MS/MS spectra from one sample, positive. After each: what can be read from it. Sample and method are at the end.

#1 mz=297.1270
strong (>30%): 120.0803 [C8H10N+]
medium (5-30%): 173.4976 173.5160
weak (<5%): 104.0523 [C4H10NS+] 124.6668 166.0964
Interpretation: C14H21N2O3S+; most likely C14H20N2O3S as [M+H]+. No structure assigned. It comes off at 450 s.

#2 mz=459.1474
strong (>30%): 397.1470 399.1264 [C18H23O10+] 459.1472 [precursor]
medium (5-30%): 179.0573 315.1050 [C12H20NaO8+] 351.9588 357.1153 [C14H22NaO9+] 441.1360 [C18H26NaO11+] 445.9684
weak (<5%): 194.2142 358.2024 388.6648
Interpretation: C18H28NaO12+; most likely C18H28O12 as [M+Na]+. No structure assigned. It comes off at 451 s.

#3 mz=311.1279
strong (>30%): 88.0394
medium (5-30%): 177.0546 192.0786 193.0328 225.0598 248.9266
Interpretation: The ion is C19H19O4+. This scan alone may not settle the call. Some main peaks are unassigned, so the spectrum may be mixed. It comes off at 461 s.

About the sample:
Organism: Sorghum bicolor
Acquired on: Orbitrap Fusion
Material: root
Strain: accession PI29
Method: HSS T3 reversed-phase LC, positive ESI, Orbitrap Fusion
Dataset: Sorghum Root Metabolomics
